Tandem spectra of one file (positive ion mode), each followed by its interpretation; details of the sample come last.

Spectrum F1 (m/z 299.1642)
107.086|0.079 C8H11+ loss of C11H12O3
119.086|0.071 C9H11+ loss of C10H12O3
143.086|0.193 C11H11+ loss of C8H12O3
145.101|0.068 C11H13+ loss of C8H10O3
157.101|0.084 C12H13+ loss of C7H10O3
159.117|0.065 C12H15+ loss of C7H8O3
183.117|0.072 C14H15+ loss of C5H8O3
211.148|0.080 C16H19+ loss of C3H4O3
225.164|0.281 C17H21+ loss of C2H2O3
235.149|0.065 C18H19+ loss of CH2O2 + H2O
253.159|0.250 C18H21O+ loss of CH2O2
271.169|0.243
281.153|0.371
299.164|1.000 precursor
What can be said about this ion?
Composition C19H23O3+; not identified further. Eluted at 8.3 min.

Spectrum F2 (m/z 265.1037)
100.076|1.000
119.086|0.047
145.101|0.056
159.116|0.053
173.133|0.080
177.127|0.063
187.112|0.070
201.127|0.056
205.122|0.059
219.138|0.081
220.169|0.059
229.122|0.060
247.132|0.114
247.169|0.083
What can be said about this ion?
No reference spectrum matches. No formula scored well. Small ions: 100.076 C5H10NO+. Eluted at 8.8 min.

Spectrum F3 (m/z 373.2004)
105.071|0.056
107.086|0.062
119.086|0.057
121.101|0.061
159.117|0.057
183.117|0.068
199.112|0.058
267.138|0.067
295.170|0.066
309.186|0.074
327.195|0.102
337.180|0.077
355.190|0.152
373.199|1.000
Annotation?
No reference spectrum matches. No formula scored well. Losses from the precursor: H2O to 355.190, 2 H2O to 337.180, CH2O2 to 327.195, CH2O2 + H2O to 309.186. Small ions: 159.117 C12H15+, 121.101 C9H13+, 119.086 C9H11+, 107.086 C8H11+, 105.071 C8H9+. Eluted at 8.8 min.

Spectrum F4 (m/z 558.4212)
97.065|0.044 C6H9O+
99.081|0.049 C6H11O+
107.086|0.045 C8H11+
109.065|0.043 C7H9O+
115.076|0.095 C6H11O2+
117.091|1.000 C6H13O2+
175.133|0.385 C9H19O3+
177.091|0.056 C11H13O2+
233.175|0.168 C12H25O4+
541.395|0.052 C27H57O10+ loss of NH3
Identity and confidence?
[M+NH4]+ of C27H56O10; best candidate, uncertain: PPG (9), CC(O)COC(C)COC(C)COC(C)COC(C)COC(C)COC(C)COC(C)COC(C)CO. Class: Organooxygen compounds. Eluted at 8.5 min.
Possible structures for C27H56O10 [M+NH4]+ (probability): PPG (9), CC(O)COC(C)COC(C)COC(C)COC(C)COC(C)COC(C)COC(C)COC(C)CO (0.65) | something else (0.35)

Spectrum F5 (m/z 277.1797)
171.138|1.000 C10H19O2+ loss of C7H6O
235.169|0.172 C15H23O2+ loss of C2H2O
277.180|0.156 precursor
Identity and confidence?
Likely formula C17H24O3 ([M+H]+, ion C17H25O3+). Eluted at 9.0 min.
Possible structures for C17H24O3 [M+H]+ (probability): Onchidal, C=C1CCCC(C)(C)C1CC=C(C=O)C=COC(C)=O (0.18) | CC1(C)CC(O)C2OC(c3ccccc3)OCC2(C)C1 (0.11) | CC1(C)CC(=O)C2=C(C1)OC(=O)CC2C1CCCCC1 (0.04) | something else (0.67)

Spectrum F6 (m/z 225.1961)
81.070|0.034 C6H9+ loss of C7H16N2O
83.086|0.065 C6H11+ loss of C7H14N2O
95.086|0.033 C7H11+ loss of C6H14N2O
100.113|0.382 C6H14N+ loss of C7H11NO
107.086|0.028 C8H11+ loss of C5H14N2O
109.065|0.045 C7H9O+ loss of C6H16N2
109.101|0.041 C8H13+ loss of C5H12N2O
121.101|0.028 C9H13+ loss of C4H12N2O
123.080|0.027 C8H11O+ loss of C5H14N2
143.118|0.078 C7H15N2O+ loss of C6H10
165.069|0.042
165.091|0.043
210.125|0.029
225.196|1.000 precursor
Identity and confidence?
[M+H]+ of C13H24N2O; best candidate, uncertain: Dicyclohexylurea, O=C(NC1CCCCC1)NC1CCCCC1. Eluted at 8.5 min.
Possible structures for C13H24N2O [M+H]+ (probability): Dicyclohexylurea, O=C(NC1CCCCC1)NC1CCCCC1 (0.69) | something else (0.31)

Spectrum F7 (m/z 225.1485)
81.070|0.020 C6H9+ loss of C7H12O3
83.086|0.031 C6H11+ loss of C7H10O3
95.086|0.027 C7H11+ loss of C6H10O3
97.065|0.020 C6H9O+ loss of C7H12O2
100.113|0.136
109.065|0.033 C7H9O+ loss of C6H12O2
121.101|0.021 C9H13+ loss of C4H8O3
123.081|0.020 C8H11O+ loss of C5H10O2
137.096|0.024 C9H13O+ loss of C4H8O2
165.070|0.045
165.091|0.033 C10H13O2+ loss of C3H8O
179.085|0.019
179.107|0.021 C11H15O2+ loss of C2H6O
225.148|1.000 precursor
Annotation?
Likely formula C13H20O3 ([M+H]+, ion C13H21O3+). Eluted at 8.5 min.

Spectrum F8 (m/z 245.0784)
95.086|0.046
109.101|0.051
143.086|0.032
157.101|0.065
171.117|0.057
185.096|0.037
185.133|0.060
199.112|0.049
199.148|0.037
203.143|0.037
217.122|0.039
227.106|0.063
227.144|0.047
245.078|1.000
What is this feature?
Tentative composition C12H14NaO4+. Eluted at 8.9 min.

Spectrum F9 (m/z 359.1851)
93.070|0.167 C7H9+
107.086|0.186 C8H11+
121.102|0.148 C9H13+
123.081|0.148 C8H11O+
133.101|0.148 C10H13+
145.101|0.170 C11H13+
253.159|0.191 C18H21O+ loss of C3H6O4
281.154|0.172 C19H21O2+ loss of C2H6O3
295.169|0.190 C20H23O2+ loss of CH2O2 + H2O
299.164|0.228 C19H23O3+ loss of C2H4O2
313.180|0.324
341.175|0.297 C21H25O4+ loss of H2O
341.212|0.159
359.184|1.000 precursor
Annotation?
Composition C21H27O5+; not identified further. Eluted at 8.7 min.

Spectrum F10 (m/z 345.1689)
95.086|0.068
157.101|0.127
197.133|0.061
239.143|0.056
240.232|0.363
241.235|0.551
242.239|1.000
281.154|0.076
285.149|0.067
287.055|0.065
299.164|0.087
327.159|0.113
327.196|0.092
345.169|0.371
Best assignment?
Composition C20H25O5+; not identified further. Some main peaks are unassigned, so the spectrum may be mixed. Eluted at 8.6 min.

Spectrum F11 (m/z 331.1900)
81.071|0.181 C6H9+
85.102|0.188 C6H13+
93.070|0.179 C7H9+
95.086|0.279 C7H11+
119.086|0.188 C9H11+
121.101|0.240 C9H13+
171.117|0.170 C13H15+ loss of C7H12O4
271.170|0.163 C18H23O2+ loss of C2H4O2
277.216|0.338
285.149|0.200 C18H21O3+ loss of C2H6O
285.186|0.338 C19H25O2+ loss of CH2O2
295.227|0.645
313.180|0.333 C20H25O3+ loss of H2O
331.191|1.000 precursor
What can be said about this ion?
Composition C20H27O4+; not identified further. Eluted at 9.0 min.

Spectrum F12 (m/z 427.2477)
240.232|0.142
296.190|0.063
314.201|0.040
353.248|0.064 C24H33O2+ loss of C2H2O3
355.263|0.166
381.243|1.000 C25H33O3+ loss of CH2O2
399.253|0.207 C25H35O4+ loss of CO
Which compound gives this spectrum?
Tentative composition C26H35O5+. This scan alone may not settle the call. Eluted at 8.5 min.

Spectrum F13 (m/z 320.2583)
91.055|0.032 C7H7+
96.081|0.026 C6H10N+
98.097|0.067 C6H12N+
114.092|0.065 C6H12NO+
115.100|0.029
138.128|0.028 C9H16N+ loss of C11H18O2
156.138|0.634 C9H18NO+ loss of C11H16O
175.112|0.031 C12H15O+ loss of C8H19NO
225.128|0.032
243.138|0.038
257.153|0.071
285.149|0.086
303.159|0.261
320.259|1.000 precursor
Annotation?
Likely formula C20H33NO2 ([M+H]+, ion C20H34NO2+). Eluted at 8.4 min.

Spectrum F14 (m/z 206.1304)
81.071|0.159 C6H9+ loss of C4H12ClNO
83.086|0.103 C6H11+ loss of C4H10ClNO
93.070|0.178 C7H9+ loss of C3H12ClNO
95.086|0.156 C7H11+ loss of C3H10ClNO
97.065|0.246 C6H9O+ loss of C4H12ClN
100.076|0.200 C5H10NO+ loss of C5H11Cl
107.086|0.188 C8H11+ loss of C2H10ClNO
111.117|0.137 C8H15+ loss of C2H6ClNO
114.092|0.095 C6H12NO+ loss of C4H9Cl
135.117|0.432
153.128|0.293
170.154|0.183 C10H20NO+ loss of HCl
188.116|0.111
206.131|1.000 precursor
What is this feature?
Tentative composition C10H21ClNO+. Eluted at 8.6 min.

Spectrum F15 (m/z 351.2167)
95.086|0.521 C7H11+
105.070|0.255 C8H9+
107.086|0.298 C8H11+
119.086|0.243 C9H11+
145.101|0.361 C11H13+
147.117|0.344 C11H15+
159.117|0.678 C12H15+ loss of C8H16O5
173.132|0.255 C13H17+ loss of C7H14O5
231.138|0.285 C15H19O2+ loss of C5H12O3
287.166|0.246 C18H23O3+ loss of C2H8O2
287.201|0.630 C19H27O2+ loss of CH2O2 + H2O
315.195|1.000
333.170|0.288
333.203|0.300
Identity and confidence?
Likely formula C20H30O5 ([M+H]+, ion C20H31O5+). Eluted at 8.8 min.

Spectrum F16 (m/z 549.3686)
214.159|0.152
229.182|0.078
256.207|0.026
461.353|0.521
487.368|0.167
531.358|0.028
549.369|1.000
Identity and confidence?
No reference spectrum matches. Candidate ion formulas, none certain: C34H49N2O4+, score 0.86. If C34H49N2O4+: main product ions: 487.368 C33H47N2O+, 461.353 C31H45N2O+, 256.207 C18H26N+, 214.159 C15H20N+. Eluted at 8.6 min.

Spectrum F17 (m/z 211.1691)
81.071|0.328 C6H9+ loss of C7H14O2
93.070|0.243 C7H9+ loss of C6H14O2
95.086|0.389 C7H11+ loss of C6H12O2
105.070|0.474 C8H9+ loss of C5H14O2
107.086|1.000 C8H11+ loss of C5H12O2
109.101|0.320 C8H13+ loss of C5H10O2
119.086|0.392
133.101|0.386 C10H13+ loss of C3H10O2
135.117|0.491 C10H15+ loss of C3H8O2
137.096|0.162 C9H13O+ loss of C4H10O
165.091|0.232
175.148|0.544 C13H19+ loss of 2 H2O
193.159|0.331 C13H21O+ loss of H2O
211.169|0.152 precursor
Annotation?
Likely formula C13H22O2 ([M+H]+, ion C13H23O2+). Eluted at 9.0 min.

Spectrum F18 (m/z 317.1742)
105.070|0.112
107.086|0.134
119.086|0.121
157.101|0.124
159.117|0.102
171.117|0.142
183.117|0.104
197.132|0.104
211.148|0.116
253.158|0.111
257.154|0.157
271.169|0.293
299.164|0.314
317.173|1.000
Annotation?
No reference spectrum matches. No formula scored well. Losses from the precursor: H2O to 299.164, CH2O2 to 271.169, C2H4O2 to 257.154, C6H10O4 to 171.117. Small ions: 171.117 C13H15+, 159.117 C12H15+, 119.086 C9H11+, 107.086 C8H11+, 105.070 C8H9+. Eluted at 9.0 min.

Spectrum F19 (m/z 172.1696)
116.107|0.243 C6H14NO+ loss of C4H8
130.159|0.245 C8H20N+ loss of C2H2O
172.169|1.000 precursor
Which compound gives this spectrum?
Likely formula C10H21NO ([M+H]+, ion C10H22NO+). Class: Carboxylic acids and derivatives. Eluted at 8.4 min.
Possible structures for C10H21NO [M+H]+ (probability): N,N-Dibutylacetamide, CCCCN(CCCC)C(C)=O (0.39) | something else (0.61)

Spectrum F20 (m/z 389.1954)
121.101|0.141 C9H13+
145.101|0.146 C11H13+
171.117|0.144 C13H15+
173.096|0.133 C12H13O+
173.133|0.132 C13H17+
183.117|0.153 C14H15+
197.133|0.140 C15H17+ loss of C7H12O6
325.180|0.220 C21H25O3+ loss of CH2O2 + H2O
329.176|0.170 C20H25O4+ loss of C2H4O2
343.191|0.218 C21H27O4+ loss of CH2O2
353.173|0.134
353.228|0.181
371.182|0.303
389.197|1.000 precursor
Best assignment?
Composition C22H29O6+; not identified further. Eluted at 8.7 min.
Possible structures for C22H28O6 [M+H]+ (probability): Quassin, COC1=CC(C)C2CC3OC(=O)CC4C(C)=C(OC)C(=O)C(C2(C)C1=O)C34C (0.30) | COC1=CC(C)C2CC3OC(=O)C=C4C(C)C5OCOC5C(C43C)C2(C)C1=O (0.04) | something else (0.66)

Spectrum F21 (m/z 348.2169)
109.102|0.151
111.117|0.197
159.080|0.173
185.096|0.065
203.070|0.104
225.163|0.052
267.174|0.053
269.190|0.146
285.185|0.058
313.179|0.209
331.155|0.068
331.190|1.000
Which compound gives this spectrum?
Likely formula C20H26O4 ([M+NH4]+, ion C20H30NO4+). Eluted at 8.9 min.

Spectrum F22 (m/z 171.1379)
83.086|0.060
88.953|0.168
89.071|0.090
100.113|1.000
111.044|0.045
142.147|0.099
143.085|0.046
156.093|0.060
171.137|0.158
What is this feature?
Likely formula C10H18O2 ([M+H]+, ion C10H19O2+). Some main peaks are unassigned, so the spectrum may be mixed. Eluted at 8.7 min.

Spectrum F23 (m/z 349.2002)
145.101|0.349 C11H13+
157.101|0.257 C12H13+ loss of C8H16O5
159.117|0.286 C12H15+ loss of C8H14O5
171.117|0.270 C13H15+ loss of C7H14O5
173.132|0.262 C13H17+ loss of C7H12O5
229.123|0.260 C15H17O2+ loss of C5H12O3
243.139|0.337 C16H19O2+ loss of C4H10O3
271.170|0.262 C18H23O2+ loss of C2H6O3
285.185|0.527 C19H25O2+ loss of CH2O2 + H2O
289.144|0.277 C17H21O4+ loss of C3H8O
313.179|0.358
331.191|0.711 C20H27O4+ loss of H2O
332.194|0.290
349.201|1.000 precursor
What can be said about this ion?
Likely formula C20H28O5 ([M+H]+, ion C20H29O5+). Eluted at 9.0 min.

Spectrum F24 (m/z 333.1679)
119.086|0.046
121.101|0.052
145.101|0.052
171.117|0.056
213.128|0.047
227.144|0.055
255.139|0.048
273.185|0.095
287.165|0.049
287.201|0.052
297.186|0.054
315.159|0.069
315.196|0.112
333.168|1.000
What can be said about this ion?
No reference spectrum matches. No formula scored well. Losses from the precursor: H2O to 315.159, C6H10O5 to 171.117. Small ions: 171.117 C13H15+, 145.101 C11H13+, 121.101 C9H13+, 119.086 C9H11+. Eluted at 9.0 min.

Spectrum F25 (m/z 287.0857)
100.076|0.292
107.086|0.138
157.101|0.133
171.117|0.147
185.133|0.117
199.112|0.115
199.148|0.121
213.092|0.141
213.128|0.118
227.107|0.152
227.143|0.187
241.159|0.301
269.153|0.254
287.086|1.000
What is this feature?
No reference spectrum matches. No formula scored well. Small ions: 107.086 C8H11+, 100.076 C5H10NO+. Eluted at 8.8 min.

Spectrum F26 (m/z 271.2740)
240.232|1.000 C15H30NO+ loss of CH5N
254.248|0.121 C16H32NO+ loss of NH3
271.274|0.314 precursor
What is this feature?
Tentatively N-[3-(methylamino)propyl]dodecanamide, CCCCCCCCCCCC(=O)NCCCNC or a related isomer (C16H34N2O, [M+H]+). Eluted at 8.6 min.
Possible structures for C16H34N2O [M+H]+ (probability): N-[3-(methylamino)propyl]dodecanamide, CCCCCCCCCCCC(=O)NCCCNC (0.64) | something else (0.36)

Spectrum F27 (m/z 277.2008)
105.070|0.238 C8H9+ loss of C6H20O5
107.086|0.210 C8H11+ loss of C6H18O5
131.086|0.302 C10H11+ loss of C4H18O5
149.096|0.115 C10H13O+ loss of C4H16O4
157.101|0.105
171.117|0.101
171.138|1.000 C10H19O2+ loss of C4H10O3
173.132|0.109 C13H17+ loss of CH12O5
203.107|0.126
217.123|0.121
231.138|0.149
235.169|0.294
259.133|0.126
259.169|0.160
Best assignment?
Likely formula C14H28O5 ([M+H]+, ion C14H29O5+). This scan alone may not settle the call. Eluted at 9.1 min.
Possible structures for C14H28O5 [M+H]+ (probability): 2-[2-(2-hydroxyethoxy)ethoxy]ethyl octanoate, CCCCCCCC(=O)OCCOCCOCCO (0.16) | something else (0.84)

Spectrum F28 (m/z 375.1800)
119.086|0.156 C9H11+
157.101|0.156 C12H13+
159.118|0.165 C12H15+
171.117|0.167 C13H15+
269.154|0.188 C18H21O2+ loss of C3H6O4
297.149|0.212 C19H21O3+ loss of C2H6O3
311.165|0.160 C20H23O3+ loss of CH2O2 + H2O
315.159|0.145 C19H23O4+ loss of C2H4O2
329.174|0.207
339.196|0.158
343.155|0.196 C20H23O5+ loss of CH4O
357.170|0.201 C21H25O5+ loss of H2O
357.207|0.281
375.179|1.000 precursor
What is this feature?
Composition C21H27O6+; not identified further. Eluted at 8.7 min.

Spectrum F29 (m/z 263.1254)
107.086|0.052 C8H11+ loss of C5H9NaO4
119.086|0.059 C9H11+ loss of C4H9NaO4
133.102|0.058 C10H13+ loss of C3H7NaO4
145.101|0.057 C11H13+ loss of C2H7NaO4
157.101|0.059 C12H13+ loss of CH7NaO4
159.117|0.068 C12H15+ loss of CH5NaO4
161.096|0.053 C11H13O+ loss of C2H7NaO3
189.091|0.050 C12H13O2+ loss of CH7NaO2
203.107|0.097 C13H15O2+ loss of H5NaO2
217.123|0.057
217.158|0.060
245.117|0.073
245.153|0.138
263.126|1.000 precursor
Best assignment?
Likely formula C13H20O4 ([M+Na]+, ion C13H20NaO4+). This ion alone may not settle the call. Eluted at 8.6 min.

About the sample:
Source given for the study: environmental samples
Acquired on: Q Exactive
Preparation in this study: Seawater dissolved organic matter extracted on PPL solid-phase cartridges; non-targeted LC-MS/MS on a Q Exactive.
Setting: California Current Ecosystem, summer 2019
Extract: PPL solid-phase extraction
Material: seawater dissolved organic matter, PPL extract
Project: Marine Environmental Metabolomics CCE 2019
